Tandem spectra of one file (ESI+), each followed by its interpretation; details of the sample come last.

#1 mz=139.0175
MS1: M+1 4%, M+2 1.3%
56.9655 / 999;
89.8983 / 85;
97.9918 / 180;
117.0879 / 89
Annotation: Reads as inorganic or metal-containing ion. RT 16.2 min. Collision energy 35.

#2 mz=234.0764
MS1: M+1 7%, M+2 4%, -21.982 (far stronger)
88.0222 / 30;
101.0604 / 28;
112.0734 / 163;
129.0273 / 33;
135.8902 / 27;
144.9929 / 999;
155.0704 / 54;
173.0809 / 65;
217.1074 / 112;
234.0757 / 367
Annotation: Tentatively C[N+](C)(CCO)CCCS(=O)(=O)[O-] (C7H17NO4S, [M+Na]+). Likely class: Organic sulfonic acids and derivatives. RT 16.8 min. Collision energy 35.
Chance of each structure for C7H17NO4S [M+Na]+: C[N+](C)(CCO)CCCS(=O)(=O)[O-] (59%) | something else (41%)
Peak formulas, by exact mass: 234.0757 C7H17NNaO4S+ precursor | 144.9929 C3H6NaO3S+ (C4H11NO lost) | 112.0734 C4H11NNaO+ (C3H6O3S lost)

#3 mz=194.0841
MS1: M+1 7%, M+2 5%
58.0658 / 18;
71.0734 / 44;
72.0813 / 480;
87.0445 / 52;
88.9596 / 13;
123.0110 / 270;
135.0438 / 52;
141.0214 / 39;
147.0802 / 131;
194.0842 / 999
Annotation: Tentative composition C7H16NO3S+. RT 16.5 min. Collision energy 35.
Peak formulas, by exact mass: 194.0842 C7H16NO3S+ precursor | 123.0110 C3H7O3S+ (C4H9N lost) | 87.0445 C4H7O2+ (C3H9NOS lost) | 72.0813 C4H10N+ (C3H6O3S lost)

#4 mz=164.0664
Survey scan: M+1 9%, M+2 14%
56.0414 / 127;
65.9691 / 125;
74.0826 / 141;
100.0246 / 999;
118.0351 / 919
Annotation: Reads as magnesium adduct ion (MgC6H10N3O+). This scan alone may not settle the call. RT 16.5 min. Collision energy 35.

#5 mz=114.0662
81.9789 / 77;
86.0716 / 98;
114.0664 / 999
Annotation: Tentative composition C4H8N3O+. Another ion of the same compound would help confirm this. The spectrum may be mixed. RT 16.7 min. Collision energy 35.
Peak formulas, by exact mass: 114.0664 C4H8N3O+ precursor | 86.0716 C3H8N3+ (CO lost)

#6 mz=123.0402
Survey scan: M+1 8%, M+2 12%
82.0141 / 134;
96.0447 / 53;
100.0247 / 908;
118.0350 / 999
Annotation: Reads as magnesium adduct ion (MgC4H7N2O+). RT 17.1 min. Collision energy 35.

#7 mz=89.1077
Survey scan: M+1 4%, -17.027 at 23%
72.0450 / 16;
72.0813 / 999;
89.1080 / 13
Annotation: [M+H]+ of C4H12N2, probably Putrescine, NCCCCN. Likely class: Organonitrogen compounds. RT 16.9 min. Collision energy 35.
Chance of each structure for C4H12N2 [M+H]+: Putrescine, NCCCCN (90%) | something else (10%)
Peak formulas, by exact mass: 89.1080 C4H13N2+ precursor | 72.0813 C4H10N+ (NH3 lost)

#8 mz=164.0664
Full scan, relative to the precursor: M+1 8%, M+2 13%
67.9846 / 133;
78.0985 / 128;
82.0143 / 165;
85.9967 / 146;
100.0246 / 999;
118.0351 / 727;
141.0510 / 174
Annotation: Reads as magnesium adduct ion (MgC6H10N3O+). RT 16.9 min. Collision energy 35.

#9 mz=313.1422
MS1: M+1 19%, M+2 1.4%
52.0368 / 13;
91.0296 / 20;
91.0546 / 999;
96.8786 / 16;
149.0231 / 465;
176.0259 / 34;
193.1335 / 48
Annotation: Likely Benzyl butyl phthalate, CCCCOC(=O)c1ccccc1C(=O)OCc1ccccc1 or a close isomer (C19H20O4, [M+H]+). Likely class: Benzene and substituted derivatives. RT 16.8 min. Collision energy 35.
Chance of each structure for C19H20O4 [M+H]+: Benzyl butyl phthalate, CCCCOC(=O)c1ccccc1C(=O)OCc1ccccc1 (86%) | something else (14%)
Peak formulas, by exact mass: 149.0231 C8H5O3+ (C11H16O lost) | 91.0546 C7H7+

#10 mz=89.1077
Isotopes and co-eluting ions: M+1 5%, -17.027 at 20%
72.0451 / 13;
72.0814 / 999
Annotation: [M+H]+ of C4H12N2, probably Putrescine, NCCCCN. Likely class: Organonitrogen compounds. RT 16.1 min. Collision energy 35.
Chance of each structure for C4H12N2 [M+H]+: Putrescine, NCCCCN (90%) | something else (10%)
Peak formulas, by exact mass: 72.0814 C4H10N+ (NH3 lost)

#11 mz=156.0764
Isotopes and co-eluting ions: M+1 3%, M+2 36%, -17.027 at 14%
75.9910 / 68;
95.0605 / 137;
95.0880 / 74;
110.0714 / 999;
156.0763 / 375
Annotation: Likely formula C6H9N3O2 ([M+H]+, ion C6H10N3O2+). RT 16.6 min. Collision energy 35.
Chance of each structure for C6H9N3O2 [M+H]+: histidine, NC(Cc1c[nH]cn1)C(=O)O (38%) | 3-Imidazolyl-alanine, NC(Cc1ncc[nH]1)C(=O)O (7%) | Cc1ncc(N)n1CC(=O)O (in silico) (5%) | something else (50%)
Peak formulas, by exact mass: 156.0763 C6H10N3O2+ precursor | 110.0714 C5H8N3+ (CH2O2 lost) | 95.0605 C5H7N2+ (CH3NO2 lost)

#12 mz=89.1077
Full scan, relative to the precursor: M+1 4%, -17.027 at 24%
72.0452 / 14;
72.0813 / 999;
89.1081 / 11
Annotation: [M+H]+ of C4H12N2, probably Putrescine, NCCCCN. Likely class: Organonitrogen compounds. RT 16.5 min. Collision energy 35.
Chance of each structure for C4H12N2 [M+H]+: Putrescine, NCCCCN (90%) | something else (10%)
Peak formulas, by exact mass: 89.1081 C4H13N2+ precursor | 72.0813 C4H10N+ (NH3 lost)

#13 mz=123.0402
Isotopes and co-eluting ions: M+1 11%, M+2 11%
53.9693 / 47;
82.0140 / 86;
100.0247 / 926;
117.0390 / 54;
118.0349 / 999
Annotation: Reads as magnesium adduct ion (MgC4H7N2O+). This scan alone may not settle the call. RT 16.7 min. Collision energy 35.

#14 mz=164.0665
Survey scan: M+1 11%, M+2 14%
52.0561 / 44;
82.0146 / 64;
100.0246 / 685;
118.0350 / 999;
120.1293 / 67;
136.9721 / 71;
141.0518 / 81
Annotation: Reads as magnesium adduct ion (MgC6H10N3O+). RT 16.1 min. Collision energy 35.

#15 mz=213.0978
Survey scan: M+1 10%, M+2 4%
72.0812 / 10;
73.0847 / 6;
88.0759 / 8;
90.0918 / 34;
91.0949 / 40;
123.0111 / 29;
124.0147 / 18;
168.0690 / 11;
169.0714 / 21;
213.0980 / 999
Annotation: Composition C7H18NO4S+; not identified further. Likely class: Organic sulfonic acids and derivatives. The selected precursor is its M+1 isotope peak. RT 16.4 min. Collision energy 35.

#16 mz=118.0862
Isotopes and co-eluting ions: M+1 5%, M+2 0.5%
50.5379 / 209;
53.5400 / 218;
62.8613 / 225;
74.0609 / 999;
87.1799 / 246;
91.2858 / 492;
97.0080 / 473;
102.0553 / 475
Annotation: Composition C5H12NO2+; not identified further. Much of the strong signal is not assigned to this ion. RT 16.8 min. Collision energy 35.

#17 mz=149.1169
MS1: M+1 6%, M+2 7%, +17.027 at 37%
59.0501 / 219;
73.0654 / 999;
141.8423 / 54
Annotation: Likely formula C7H16O3 ([M+H]+, ion C7H17O3+). Likely class: Organooxygen compounds. RT 16.5 min. Collision energy 35.
Chance of each structure for C7H16O3 [M+H]+: 1-(1-methoxypropan-2-yloxy)propan-2-ol, COCC(C)OCC(C)O (11%) | something else (89%)
Peak formulas, by exact mass: 73.0654 C4H9O+ (C3H8O2 lost)

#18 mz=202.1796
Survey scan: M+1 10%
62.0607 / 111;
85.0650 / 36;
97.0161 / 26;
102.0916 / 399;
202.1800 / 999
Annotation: [M+H]+ of C11H23NO2, probably 4-Hydroxy-1-(2-hydroxyethyl)-2,2,6,6-tetramethylpiperidine, CC1(C)CC(O)CC(C)(C)N1CCO. Likely class: Piperidines. RT 16.7 min. Collision energy 35.
Chance of each structure for C11H23NO2 [M+H]+: 4-Hydroxy-1-(2-hydroxyethyl)-2,2,6,6-tetramethylpiperidine, CC1(C)CC(O)CC(C)(C)N1CCO (78%) | 1-(2-hydroxyethyl)-2,2,5,6-tetramethylpiperidin-4-ol, CC1C(O)CC(C)(C)N(CCO)C1C (4%) | 1-(2-hydroxyethyl)-2,2,5,5-tetramethylpiperidin-4-ol, CC1(C)CN(CCO)C(C)(C)CC1O (4%) | something else (14%)
Peak formulas, by exact mass: 202.1800 C11H24NO2+ precursor | 102.0916 C5H12NO+ (C6H12O lost) | 85.0650 C5H9O+ (C6H15NO lost) | 62.0607 C2H8NO+ (C9H16O lost)

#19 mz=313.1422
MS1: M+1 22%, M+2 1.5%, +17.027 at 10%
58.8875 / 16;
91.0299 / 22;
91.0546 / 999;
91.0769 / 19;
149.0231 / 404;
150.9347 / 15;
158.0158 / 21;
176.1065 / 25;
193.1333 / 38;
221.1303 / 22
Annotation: Likely Benzyl butyl phthalate, CCCCOC(=O)c1ccccc1C(=O)OCc1ccccc1 or a close isomer (C19H20O4, [M+H]+). Likely class: Benzene and substituted derivatives. RT 16.0 min. Collision energy 35.
Chance of each structure for C19H20O4 [M+H]+: Benzyl butyl phthalate, CCCCOC(=O)c1ccccc1C(=O)OCc1ccccc1 (86%) | something else (14%)
Peak formulas, by exact mass: 149.0231 C8H5O3+ (C11H16O lost) | 91.0546 C7H7+

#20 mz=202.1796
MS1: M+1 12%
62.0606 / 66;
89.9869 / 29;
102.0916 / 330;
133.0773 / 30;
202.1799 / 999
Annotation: [M+H]+ of C11H23NO2, probably 4-Hydroxy-1-(2-hydroxyethyl)-2,2,6,6-tetramethylpiperidine, CC1(C)CC(O)CC(C)(C)N1CCO. RT 17.1 min. Collision energy 35.
Chance of each structure for C11H23NO2 [M+H]+: 4-Hydroxy-1-(2-hydroxyethyl)-2,2,6,6-tetramethylpiperidine, CC1(C)CC(O)CC(C)(C)N1CCO (77%) | something else (23%)
Peak formulas, by exact mass: 202.1799 C11H24NO2+ precursor | 102.0916 C5H12NO+ (C6H12O lost) | 62.0606 C2H8NO+ (C9H16O lost)

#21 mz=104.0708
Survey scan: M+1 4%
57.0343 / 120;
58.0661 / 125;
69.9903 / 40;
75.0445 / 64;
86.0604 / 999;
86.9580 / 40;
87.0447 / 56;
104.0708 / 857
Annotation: Tentatively 3-aminoisobutanoic acid, CC(CN)C(=O)O (C4H9NO2, [M+H]+). RT 16.8 min. Collision energy 35.
Chance of each structure for C4H9NO2 [M+H]+: 3-aminoisobutanoic acid, CC(CN)C(=O)O (62%) | something else (38%)
Peak formulas, by exact mass: 104.0708 C4H10NO2+ precursor | 87.0447 C4H7O2+ (NH3 lost) | 86.0604 C4H8NO+ (H2O lost) | 75.0445 C3H7O2+ (CH3N lost) | 58.0661 C3H8N+ (CH2O2 lost) | 57.0343 C3H5O+ (CH5NO lost)

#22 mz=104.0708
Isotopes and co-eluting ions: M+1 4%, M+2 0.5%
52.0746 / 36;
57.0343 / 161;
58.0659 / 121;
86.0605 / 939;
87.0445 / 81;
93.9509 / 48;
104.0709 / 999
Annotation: Tentatively 3-aminoisobutanoic acid, CC(CN)C(=O)O (C4H9NO2, [M+H]+). RT 16.4 min. Collision energy 35.
Chance of each structure for C4H9NO2 [M+H]+: 3-aminoisobutanoic acid, CC(CN)C(=O)O (62%) | something else (38%)
Peak formulas, by exact mass: 104.0709 C4H10NO2+ precursor | 87.0445 C4H7O2+ (NH3 lost) | 86.0605 C4H8NO+ (H2O lost) | 58.0659 C3H8N+ (CH2O2 lost) | 57.0343 C3H5O+ (CH5NO lost)

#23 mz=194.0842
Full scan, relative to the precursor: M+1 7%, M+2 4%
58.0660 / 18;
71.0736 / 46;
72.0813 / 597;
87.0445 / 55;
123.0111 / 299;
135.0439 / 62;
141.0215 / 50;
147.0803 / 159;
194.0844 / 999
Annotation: Tentative composition C7H16NO3S+. RT 16.1 min. Collision energy 35.
Peak formulas, by exact mass: 194.0844 C7H16NO3S+ precursor | 123.0111 C3H7O3S+ (C4H9N lost) | 87.0445 C4H7O2+ (C3H9NOS lost) | 72.0813 C4H10N+ (C3H6O3S lost)

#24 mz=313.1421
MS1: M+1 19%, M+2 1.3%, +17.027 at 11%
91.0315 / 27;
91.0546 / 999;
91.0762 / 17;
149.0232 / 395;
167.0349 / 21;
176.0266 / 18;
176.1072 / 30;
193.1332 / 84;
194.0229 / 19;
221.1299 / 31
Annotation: Likely Benzyl butyl phthalate, CCCCOC(=O)c1ccccc1C(=O)OCc1ccccc1 or a close isomer (C19H20O4, [M+H]+). Likely class: Benzene and substituted derivatives. RT 16.4 min. Collision energy 35.
Chance of each structure for C19H20O4 [M+H]+: Benzyl butyl phthalate, CCCCOC(=O)c1ccccc1C(=O)OCc1ccccc1 (86%) | something else (14%)
Peak formulas, by exact mass: 149.0232 C8H5O3+ (C11H16O lost) | 91.0546 C7H7+

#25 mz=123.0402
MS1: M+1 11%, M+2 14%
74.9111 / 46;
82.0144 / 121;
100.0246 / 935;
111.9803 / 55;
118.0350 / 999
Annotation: Reads as magnesium adduct ion (MgC4H7N2O+). RT 16.3 min. Collision energy 35.

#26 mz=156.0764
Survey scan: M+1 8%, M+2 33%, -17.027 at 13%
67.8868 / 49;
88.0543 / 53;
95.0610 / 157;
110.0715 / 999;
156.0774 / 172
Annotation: Likely formula C6H9N3O2 ([M+H]+, ion C6H10N3O2+). RT 16.2 min. Collision energy 35.
Chance of each structure for C6H9N3O2 [M+H]+: histidine, NC(Cc1c[nH]cn1)C(=O)O (38%) | 3-Imidazolyl-alanine, NC(Cc1ncc[nH]1)C(=O)O (7%) | Cc1ncc(N)n1CC(=O)O (in silico) (4%) | something else (51%)
Peak formulas, by exact mass: 156.0774 C6H10N3O2+ precursor | 110.0715 C5H8N3+ (CH2O2 lost) | 95.0610 C5H7N2+ (CH3NO2 lost)

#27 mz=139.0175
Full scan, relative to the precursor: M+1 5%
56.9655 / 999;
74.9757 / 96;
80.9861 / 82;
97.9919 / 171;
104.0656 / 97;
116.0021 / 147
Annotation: Reads as inorganic or metal-containing ion. This scan alone may not settle the call. RT 17.0 min. Collision energy 35.

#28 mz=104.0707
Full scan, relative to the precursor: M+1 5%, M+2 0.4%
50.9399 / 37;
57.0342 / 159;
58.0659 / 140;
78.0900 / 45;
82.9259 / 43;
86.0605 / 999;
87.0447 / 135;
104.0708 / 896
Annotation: Tentatively 3-aminoisobutanoic acid, CC(CN)C(=O)O (C4H9NO2, [M+H]+). RT 17.2 min. Collision energy 35.
Chance of each structure for C4H9NO2 [M+H]+: 3-aminoisobutanoic acid, CC(CN)C(=O)O (62%) | something else (38%)
Peak formulas, by exact mass: 104.0708 C4H10NO2+ precursor | 87.0447 C4H7O2+ (NH3 lost) | 86.0605 C4H8NO+ (H2O lost) | 58.0659 C3H8N+ (CH2O2 lost) | 57.0342 C3H5O+ (CH5NO lost)

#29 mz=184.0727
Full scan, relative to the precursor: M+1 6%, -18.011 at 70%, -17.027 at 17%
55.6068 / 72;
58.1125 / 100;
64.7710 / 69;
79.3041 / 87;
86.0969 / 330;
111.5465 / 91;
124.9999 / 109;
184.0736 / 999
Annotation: Composition C5H15NO4P+; not identified further. RT 17.0 min. Collision energy 35.
Peak formulas, by exact mass: 184.0736 C5H15NO4P+ precursor | 124.9999 C2H6O4P+ (C3H9N lost) | 86.0969 C5H12N+ (H3PO4 lost)

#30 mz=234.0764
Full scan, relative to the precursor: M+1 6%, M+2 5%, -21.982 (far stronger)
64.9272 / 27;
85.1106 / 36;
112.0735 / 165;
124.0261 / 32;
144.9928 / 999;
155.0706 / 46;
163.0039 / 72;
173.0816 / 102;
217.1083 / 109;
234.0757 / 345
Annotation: Tentatively C[N+](C)(CCO)CCCS(=O)(=O)[O-] (C7H17NO4S, [M+Na]+). Likely class: Organic sulfonic acids and derivatives. RT 16.4 min. Collision energy 35.
Chance of each structure for C7H17NO4S [M+Na]+: C[N+](C)(CCO)CCCS(=O)(=O)[O-] (59%) | something else (41%)
Peak formulas, by exact mass: 234.0757 C7H17NNaO4S+ precursor | 163.0039 C3H8NaO4S+ (C4H9N lost) | 144.9928 C3H6NaO3S+ (C4H11NO lost) | 112.0735 C4H11NNaO+ (C3H6O3S lost)

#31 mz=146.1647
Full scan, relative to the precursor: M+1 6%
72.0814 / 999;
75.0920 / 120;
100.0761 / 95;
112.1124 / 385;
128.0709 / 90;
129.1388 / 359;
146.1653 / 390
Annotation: Tentatively spermidine, NCCCCNCCCN (C7H19N3, [M+H]+). Likely class: Organonitrogen compounds. RT 17.1 min. Collision energy 35.
Chance of each structure for C7H19N3 [M+H]+: spermidine, NCCCCNCCCN (60%) | something else (40%)
Peak formulas, by exact mass: 146.1653 C7H20N3+ precursor | 129.1388 C7H17N2+ (NH3 lost) | 75.0920 C3H11N2+ (C4H9N lost) | 72.0814 C4H10N+ (C3H10N2 lost)

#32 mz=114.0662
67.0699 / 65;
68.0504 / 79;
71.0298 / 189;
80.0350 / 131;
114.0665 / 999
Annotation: Tentative composition C4H8N3O+. This scan alone may not settle the call. The spectrum may be mixed. RT 17.1 min. Collision energy 35.

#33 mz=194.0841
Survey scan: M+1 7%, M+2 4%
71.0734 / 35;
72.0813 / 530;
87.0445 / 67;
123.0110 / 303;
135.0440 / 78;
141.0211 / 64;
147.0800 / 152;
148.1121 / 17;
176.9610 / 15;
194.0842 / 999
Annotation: Tentative composition C7H16NO3S+. RT 16.9 min. Collision energy 35.
Peak formulas, by exact mass: 194.0842 C7H16NO3S+ precursor | 123.0110 C3H7O3S+ (C4H9N lost) | 87.0445 C4H7O2+ (C3H9NOS lost) | 72.0813 C4H10N+ (C3H6O3S lost)

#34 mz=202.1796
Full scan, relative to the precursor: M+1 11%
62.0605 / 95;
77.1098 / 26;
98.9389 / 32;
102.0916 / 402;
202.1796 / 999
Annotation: Tentatively 4-Hydroxy-1-(2-hydroxyethyl)-2,2,6,6-tetramethylpiperidine, CC1(C)CC(O)CC(C)(C)N1CCO (C11H23NO2, [M+H]+). RT 16.2 min. Collision energy 35.
Chance of each structure for C11H23NO2 [M+H]+: 4-Hydroxy-1-(2-hydroxyethyl)-2,2,6,6-tetramethylpiperidine, CC1(C)CC(O)CC(C)(C)N1CCO (65%) | something else (35%)
Peak formulas, by exact mass: 202.1796 C11H24NO2+ precursor | 102.0916 C5H12NO+ (C6H12O lost) | 62.0605 C2H8NO+ (C9H16O lost)

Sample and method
Source: Mus musculus
MS platform: Thermo Q Exactive Orbitrap
Genotype: wild type dam
Treatment: 13C-glucose infusion of dam for 3 hours
Time: embryonic day 15
Health: normal pregnancy (euglycemic)
Material: fetal brain
Sample: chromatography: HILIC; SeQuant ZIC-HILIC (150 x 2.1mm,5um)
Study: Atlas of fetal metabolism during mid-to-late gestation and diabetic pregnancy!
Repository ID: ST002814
